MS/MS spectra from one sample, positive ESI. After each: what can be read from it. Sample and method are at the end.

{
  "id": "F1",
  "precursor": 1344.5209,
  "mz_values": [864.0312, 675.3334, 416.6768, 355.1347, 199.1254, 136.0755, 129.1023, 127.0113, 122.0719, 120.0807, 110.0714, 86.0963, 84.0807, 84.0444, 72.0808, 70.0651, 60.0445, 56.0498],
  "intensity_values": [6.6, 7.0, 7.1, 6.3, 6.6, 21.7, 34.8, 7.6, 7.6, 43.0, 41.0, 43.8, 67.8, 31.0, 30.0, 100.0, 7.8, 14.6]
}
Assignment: Small ions: 136.0755 C8H10NO+, 129.1023 C6H13N2O+, 120.0807 C8H10N+, 110.0714 C5H8N3+, 86.0963 C5H12N+, 84.0807 C5H10N+, 84.0444 C4H6NO+, 72.0808 C4H10N+, 70.0651 C4H8N+, 60.0445 C2H6NO+, 56.0498 C3H6N+. No formula scored well. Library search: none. Elutes at 329 s.

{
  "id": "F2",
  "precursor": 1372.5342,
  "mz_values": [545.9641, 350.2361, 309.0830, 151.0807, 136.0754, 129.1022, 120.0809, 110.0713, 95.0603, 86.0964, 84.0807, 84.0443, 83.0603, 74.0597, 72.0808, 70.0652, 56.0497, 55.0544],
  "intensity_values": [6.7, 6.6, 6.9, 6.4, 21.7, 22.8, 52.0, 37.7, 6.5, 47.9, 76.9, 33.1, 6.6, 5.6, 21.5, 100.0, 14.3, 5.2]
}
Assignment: Small ions: 136.0754 C8H10NO+, 129.1022 C6H13N2O+, 120.0809 C8H10N+, 110.0713 C5H8N3+, 95.0603 C5H7N2+, 86.0964 C5H12N+, 84.0807 C5H10N+, 84.0443 C4H6NO+, 83.0603 C4H7N2+, 74.0597 C3H8NO+, 72.0808 C4H10N+, 70.0652 C4H8N+, 56.0497 C3H6N+, 55.0544 C4H7+. No formula scored well. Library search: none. Elutes at 329 s.

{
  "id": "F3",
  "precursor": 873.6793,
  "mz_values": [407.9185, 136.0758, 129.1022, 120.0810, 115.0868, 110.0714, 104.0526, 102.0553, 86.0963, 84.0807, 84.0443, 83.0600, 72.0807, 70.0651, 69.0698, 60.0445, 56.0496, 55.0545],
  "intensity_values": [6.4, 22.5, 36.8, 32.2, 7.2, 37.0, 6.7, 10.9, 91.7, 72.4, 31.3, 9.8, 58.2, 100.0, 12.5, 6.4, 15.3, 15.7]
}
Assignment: Small ions: 136.0758 C8H10NO+, 129.1022 C6H13N2O+, 120.0810 C8H10N+, 115.0868 C5H11N2O+, 110.0714 C5H8N3+, 102.0553 C4H8NO2+, 86.0963 C5H12N+, 84.0807 C5H10N+, 84.0443 C4H6NO+, 83.0600 C4H7N2+, 72.0807 C4H10N+, 70.0651 C4H8N+, 69.0698 C5H9+, 60.0445 C2H6NO+, 56.0496 C3H6N+, 55.0545 C4H7+. No formula scored well. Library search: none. Elutes at 327 s.

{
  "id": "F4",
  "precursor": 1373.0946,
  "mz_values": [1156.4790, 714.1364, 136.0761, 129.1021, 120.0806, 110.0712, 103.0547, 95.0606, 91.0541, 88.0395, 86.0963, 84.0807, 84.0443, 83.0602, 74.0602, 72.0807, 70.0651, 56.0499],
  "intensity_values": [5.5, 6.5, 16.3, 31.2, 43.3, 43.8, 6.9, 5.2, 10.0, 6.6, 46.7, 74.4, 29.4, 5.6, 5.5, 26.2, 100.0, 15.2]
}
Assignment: Small ions: 136.0761 C8H10NO+, 129.1021 C6H13N2O+, 120.0806 C8H10N+, 110.0712 C5H8N3+, 103.0547 C8H7+, 95.0606 C5H7N2+, 91.0541 C7H7+, 88.0395 C3H6NO2+, 86.0963 C5H12N+, 84.0807 C5H10N+, 84.0443 C4H6NO+, 83.0602 C4H7N2+, 74.0602 C3H8NO+, 72.0807 C4H10N+, 70.0651 C4H8N+, 56.0499 C3H6N+. No formula scored well. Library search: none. Elutes at 326 s.

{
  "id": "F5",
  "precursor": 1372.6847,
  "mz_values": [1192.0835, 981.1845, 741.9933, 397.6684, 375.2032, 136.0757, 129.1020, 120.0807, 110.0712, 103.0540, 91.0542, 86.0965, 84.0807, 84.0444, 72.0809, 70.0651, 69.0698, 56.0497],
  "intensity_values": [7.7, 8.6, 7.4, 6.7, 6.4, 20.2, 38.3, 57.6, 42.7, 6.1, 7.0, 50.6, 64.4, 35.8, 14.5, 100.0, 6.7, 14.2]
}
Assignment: Small ions: 136.0757 C8H10NO+, 129.1020 C6H13N2O+, 120.0807 C8H10N+, 110.0712 C5H8N3+, 103.0540 C8H7+, 91.0542 C7H7+, 86.0965 C5H12N+, 84.0807 C5H10N+, 84.0444 C4H6NO+, 72.0809 C4H10N+, 70.0651 C4H8N+, 69.0698 C5H9+, 56.0497 C3H6N+. No formula scored well. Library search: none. Elutes at 329 s.

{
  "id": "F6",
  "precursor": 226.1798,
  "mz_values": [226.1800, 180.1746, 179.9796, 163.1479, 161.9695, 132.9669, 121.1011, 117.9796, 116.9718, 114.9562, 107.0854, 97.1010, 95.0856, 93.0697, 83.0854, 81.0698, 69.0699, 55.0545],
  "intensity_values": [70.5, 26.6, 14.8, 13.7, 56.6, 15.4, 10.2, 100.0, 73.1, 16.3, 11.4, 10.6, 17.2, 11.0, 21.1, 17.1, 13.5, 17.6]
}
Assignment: Ion formula probably C13H24NO2+. This scan alone may not settle the call. Much of the strong signal is not assigned to this ion. Elutes at 328 s.

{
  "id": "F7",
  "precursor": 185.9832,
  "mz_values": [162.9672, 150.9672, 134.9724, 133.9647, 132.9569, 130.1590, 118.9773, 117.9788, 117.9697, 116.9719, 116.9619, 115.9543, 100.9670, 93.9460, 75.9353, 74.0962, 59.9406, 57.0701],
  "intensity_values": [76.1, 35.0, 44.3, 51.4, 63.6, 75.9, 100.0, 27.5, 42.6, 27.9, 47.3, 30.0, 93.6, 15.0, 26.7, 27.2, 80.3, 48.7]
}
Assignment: Reads as inorganic or metal-containing ion. Elutes at 330 s.

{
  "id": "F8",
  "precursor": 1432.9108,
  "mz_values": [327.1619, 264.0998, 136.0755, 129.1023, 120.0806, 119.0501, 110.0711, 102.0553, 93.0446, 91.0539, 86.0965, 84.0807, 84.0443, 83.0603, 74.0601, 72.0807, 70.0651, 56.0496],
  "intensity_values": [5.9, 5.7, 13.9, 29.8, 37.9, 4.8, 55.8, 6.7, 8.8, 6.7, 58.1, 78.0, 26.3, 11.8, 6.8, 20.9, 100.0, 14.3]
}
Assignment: Ion formula probably C69H122N15O17+. This ion alone may not settle the call. Elutes at 330 s.
Peak assignments: 56.0496 = C3H6N+; 70.0651 = C4H8N+; 72.0807 = C4H10N+; 74.0601 = C3H8NO+; 83.0603 = C4H7N2+; 84.0443 = C4H6NO+; 84.0807 = C5H10N+; 86.0965 = C5H12N+; 91.0539 = C7H7+; 93.0446 = C5H5N2+; 102.0553 = C4H8NO2+; 110.0711 = C5H8N3+; 120.0806 = C8H10N+; 129.1023 = C6H13N2O+; 136.0755 = C8H10NO+

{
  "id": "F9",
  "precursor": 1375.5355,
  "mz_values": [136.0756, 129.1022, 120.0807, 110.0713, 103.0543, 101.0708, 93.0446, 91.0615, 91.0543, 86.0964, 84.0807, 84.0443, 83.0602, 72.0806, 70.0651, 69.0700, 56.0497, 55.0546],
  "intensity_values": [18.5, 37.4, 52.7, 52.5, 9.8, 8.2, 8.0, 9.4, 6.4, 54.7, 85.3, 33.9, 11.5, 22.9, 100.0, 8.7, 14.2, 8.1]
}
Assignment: Small ions: 136.0756 C8H10NO+, 129.1022 C6H13N2O+, 120.0807 C8H10N+, 110.0713 C5H8N3+, 103.0543 C8H7+, 101.0708 C4H9N2O+, 93.0446 C5H5N2+, 91.0543 C7H7+, 86.0964 C5H12N+, 84.0807 C5H10N+, 84.0443 C4H6NO+, 83.0602 C4H7N2+, 72.0806 C4H10N+, 70.0651 C4H8N+, 69.0700 C5H9+, 56.0497 C3H6N+, 55.0546 C4H7+. No formula scored well. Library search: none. Elutes at 327 s.

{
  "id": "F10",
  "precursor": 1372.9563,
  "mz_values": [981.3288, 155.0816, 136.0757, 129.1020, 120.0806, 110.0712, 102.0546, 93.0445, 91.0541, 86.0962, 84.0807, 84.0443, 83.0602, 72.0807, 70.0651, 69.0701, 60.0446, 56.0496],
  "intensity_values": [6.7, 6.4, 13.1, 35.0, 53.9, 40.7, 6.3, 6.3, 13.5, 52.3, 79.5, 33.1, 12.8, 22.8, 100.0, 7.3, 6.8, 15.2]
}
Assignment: Small ions: 155.0816 C7H11N2O2+, 136.0757 C8H10NO+, 129.1020 C6H13N2O+, 120.0806 C8H10N+, 110.0712 C5H8N3+, 102.0546 C4H8NO2+, 93.0445 C5H5N2+, 91.0541 C7H7+, 86.0962 C5H12N+, 84.0807 C5H10N+, 84.0443 C4H6NO+, 83.0602 C4H7N2+, 72.0807 C4H10N+, 70.0651 C4H8N+, 69.0701 C5H9+, 60.0446 C2H6NO+, 56.0496 C3H6N+. No formula scored well. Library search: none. Elutes at 326 s.

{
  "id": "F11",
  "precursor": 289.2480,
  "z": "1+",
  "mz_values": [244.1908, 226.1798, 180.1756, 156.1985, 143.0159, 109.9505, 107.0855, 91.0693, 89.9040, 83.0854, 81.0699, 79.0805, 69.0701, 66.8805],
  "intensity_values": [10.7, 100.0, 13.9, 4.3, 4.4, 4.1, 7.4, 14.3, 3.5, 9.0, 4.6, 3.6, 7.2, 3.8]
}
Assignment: Ion formula probably C15H33N2O3+. Elutes at 328 s.
Peak assignments: 69.0701 = C5H9+; 81.0699 = C6H9+; 83.0854 = C6H11+; 107.0855 = C8H11+; 226.1798 = C13H24NO2+ (loss of C2H9NO); 244.1908 = C13H26NO3+ (loss of C2H7N)

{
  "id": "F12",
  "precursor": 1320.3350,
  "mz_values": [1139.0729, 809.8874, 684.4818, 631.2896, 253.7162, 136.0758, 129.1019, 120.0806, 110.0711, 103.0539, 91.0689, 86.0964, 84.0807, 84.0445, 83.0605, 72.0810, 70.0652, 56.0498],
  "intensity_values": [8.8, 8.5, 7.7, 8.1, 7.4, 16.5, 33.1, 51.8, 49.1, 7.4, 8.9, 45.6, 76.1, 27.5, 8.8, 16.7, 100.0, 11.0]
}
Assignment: Small ions: 136.0758 C8H10NO+, 129.1019 C6H13N2O+, 120.0806 C8H10N+, 110.0711 C5H8N3+, 103.0539 C8H7+, 86.0964 C5H12N+, 84.0807 C5H10N+, 84.0445 C4H6NO+, 83.0605 C4H7N2+, 72.0810 C4H10N+, 70.0652 C4H8N+, 56.0498 C3H6N+. No formula scored well. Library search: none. Elutes at 330 s.

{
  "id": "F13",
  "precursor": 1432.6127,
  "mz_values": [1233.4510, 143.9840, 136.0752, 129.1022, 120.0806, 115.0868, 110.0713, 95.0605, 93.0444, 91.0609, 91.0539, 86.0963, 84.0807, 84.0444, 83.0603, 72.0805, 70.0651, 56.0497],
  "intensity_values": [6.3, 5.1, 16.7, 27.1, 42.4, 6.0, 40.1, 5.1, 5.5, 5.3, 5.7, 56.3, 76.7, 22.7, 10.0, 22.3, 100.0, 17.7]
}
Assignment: Small ions: 129.1022 C6H13N2O+, 120.0806 C8H10N+, 115.0868 C5H11N2O+, 110.0713 C5H8N3+, 95.0605 C5H7N2+, 93.0444 C5H5N2+, 91.0539 C7H7+, 86.0963 C5H12N+, 84.0807 C5H10N+, 84.0444 C4H6NO+, 83.0603 C4H7N2+, 72.0805 C4H10N+, 70.0651 C4H8N+, 56.0497 C3H6N+. No formula scored well. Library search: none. Elutes at 326 s.

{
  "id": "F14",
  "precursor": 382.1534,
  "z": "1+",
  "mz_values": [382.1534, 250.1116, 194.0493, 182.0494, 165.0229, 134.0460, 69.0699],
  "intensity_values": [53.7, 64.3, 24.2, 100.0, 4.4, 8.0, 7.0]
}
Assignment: [M+H]+ of C16H23N5O4S, probably CSc1nc(NCC=C(C)C)c2ncn(C3OC(CO)C(O)C3O)c2n1. Likely class: Purine nucleosides. Elutes at 331 s.
Chance of each structure for C16H23N5O4S [M+H]+: CSc1nc(NCC=C(C)C)c2ncn(C3OC(CO)C(O)C3O)c2n1: 0.78; other: 0.22
Peak assignments: 69.0699 = C5H9+ (*CC=C(C)C); 134.0460 = C5H4N5+; 165.0229 = C6H5N4S+; 182.0494 = C6H8N5S+; 194.0493 = C7H8N5S+; 250.1116 = C11H16N5S+ (*n1cnc2c(NCC=C(C)C)nc(SC)nc21); 382.1534 = precursor

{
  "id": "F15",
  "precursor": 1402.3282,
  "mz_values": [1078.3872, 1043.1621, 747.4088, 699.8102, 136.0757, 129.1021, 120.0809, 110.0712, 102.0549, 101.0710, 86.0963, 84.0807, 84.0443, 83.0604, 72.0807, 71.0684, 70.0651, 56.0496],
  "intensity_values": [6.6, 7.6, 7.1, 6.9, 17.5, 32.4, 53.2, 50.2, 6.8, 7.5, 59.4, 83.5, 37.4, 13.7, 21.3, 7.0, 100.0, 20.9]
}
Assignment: Small ions: 136.0757 C8H10NO+, 129.1021 C6H13N2O+, 120.0809 C8H10N+, 110.0712 C5H8N3+, 102.0549 C4H8NO2+, 101.0710 C4H9N2O+, 86.0963 C5H12N+, 84.0807 C5H10N+, 84.0443 C4H6NO+, 83.0604 C4H7N2+, 72.0807 C4H10N+, 70.0651 C4H8N+, 56.0496 C3H6N+. No formula scored well. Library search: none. Elutes at 329 s.

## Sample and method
Source: Mus musculus
Acquired on: Q Exactive
Material: feces
Extract: 70% methanol
Genotype: Baat knockout
Dataset: BAAT knockout mouse metabolome
MassIVE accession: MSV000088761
